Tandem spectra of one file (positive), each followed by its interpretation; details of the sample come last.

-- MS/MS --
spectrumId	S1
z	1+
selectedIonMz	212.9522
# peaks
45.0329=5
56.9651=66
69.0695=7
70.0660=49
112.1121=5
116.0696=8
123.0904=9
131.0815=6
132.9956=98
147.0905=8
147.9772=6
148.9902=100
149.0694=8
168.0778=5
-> Precursor loses SO3 to 132.9956. Formula: undetermined. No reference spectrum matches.

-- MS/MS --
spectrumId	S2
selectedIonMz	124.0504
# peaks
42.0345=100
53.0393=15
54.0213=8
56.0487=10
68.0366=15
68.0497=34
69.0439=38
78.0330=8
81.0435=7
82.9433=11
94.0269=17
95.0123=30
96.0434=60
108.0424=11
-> Ion C5H6N3O+, likely [M+H]+ of C5H5N3O; structure open. Confidence 0.87.
Peak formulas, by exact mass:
95.0123 C3HN3O+•
69.0439 C3H5N2+ loss of C2HNO
68.0497 C4H6N+ loss of CN2O
56.0487 C3H6N+ loss of C2N2O
53.0393 C4H5+ loss of CHN3O
42.0345 C2H4N+ loss of C3H2N2O

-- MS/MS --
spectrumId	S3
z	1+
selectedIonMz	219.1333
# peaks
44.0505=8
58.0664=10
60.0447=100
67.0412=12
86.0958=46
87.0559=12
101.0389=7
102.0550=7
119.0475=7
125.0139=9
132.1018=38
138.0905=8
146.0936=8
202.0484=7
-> Ranked ion formulas (unconfirmed): C9H19N2O4+ (score 0.72, explains 54%). The first would be C9H18N2O4 as [M+H]+. If C9H19N2O4+: fragment formulas: 138.0905 C8H12NO+, 132.1018 C6H14NO2+, 102.0550 C4H8NO2+, 101.0389 C8H5+, 87.0559 C3H7N2O+, 86.0958 C5H12N+, 60.0447 C2H6NO+. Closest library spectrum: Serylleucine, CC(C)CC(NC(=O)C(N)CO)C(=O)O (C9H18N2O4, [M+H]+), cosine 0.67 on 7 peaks; too weak to name it.

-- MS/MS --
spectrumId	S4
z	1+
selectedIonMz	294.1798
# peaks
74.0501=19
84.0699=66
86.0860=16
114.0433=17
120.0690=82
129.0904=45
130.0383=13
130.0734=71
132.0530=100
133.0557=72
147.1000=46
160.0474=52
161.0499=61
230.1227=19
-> Small ions: 129.0904 C7H13O2+. Formula: undetermined. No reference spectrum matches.

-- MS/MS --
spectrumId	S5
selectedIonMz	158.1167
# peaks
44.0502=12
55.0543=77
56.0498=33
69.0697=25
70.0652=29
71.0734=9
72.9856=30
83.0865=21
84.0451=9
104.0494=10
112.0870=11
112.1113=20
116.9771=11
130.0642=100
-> Ion C8H16NO2+, likely [M+H]+ of C8H15NO2; structure open. Confidence 0.73.
Peak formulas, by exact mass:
112.1113 C7H14N+ loss of CH2O2
84.0451 C4H6NO+ loss of C4H10O
70.0652 C4H8N+ loss of C4H8O2
69.0697 C5H9+ loss of C3H7NO2
56.0498 C3H6N+
55.0543 C4H7+
44.0502 C2H6N+

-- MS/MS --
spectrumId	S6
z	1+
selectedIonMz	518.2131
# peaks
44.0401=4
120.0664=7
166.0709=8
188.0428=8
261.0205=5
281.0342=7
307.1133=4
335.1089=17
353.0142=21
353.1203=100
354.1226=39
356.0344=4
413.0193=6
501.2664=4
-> Ranked ion formulas (unconfirmed): C25H32N3O9+ (score 0.21, explains 61%). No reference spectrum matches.

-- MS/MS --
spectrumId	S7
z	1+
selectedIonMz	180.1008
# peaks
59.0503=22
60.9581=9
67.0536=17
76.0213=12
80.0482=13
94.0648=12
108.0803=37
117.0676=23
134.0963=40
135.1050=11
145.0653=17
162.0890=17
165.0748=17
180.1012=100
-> Precursor loses H2O to 162.0890, CH2O2 to 134.0963. Small ions: 134.0963 C9H12N+, 108.0803 C7H10N+, 94.0648 C6H8N+. Formula: undetermined. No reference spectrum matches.

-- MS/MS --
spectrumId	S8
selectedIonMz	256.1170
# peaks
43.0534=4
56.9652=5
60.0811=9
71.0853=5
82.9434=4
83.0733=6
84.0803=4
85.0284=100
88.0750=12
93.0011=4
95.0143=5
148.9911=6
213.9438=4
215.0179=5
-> Small ions: 85.0284 C4H5O2+, 71.0853 C5H11+, 60.0811 C3H10N+. Commonly read as 85.0284 (the acylcarnitine marker), though other structures fit. Formula: undetermined. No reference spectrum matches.

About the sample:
Organism: Homo sapiens
MS platform: 6545 Q-TOF LC/MS
Study: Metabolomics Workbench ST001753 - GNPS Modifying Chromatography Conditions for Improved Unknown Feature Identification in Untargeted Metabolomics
Tags: GNPS
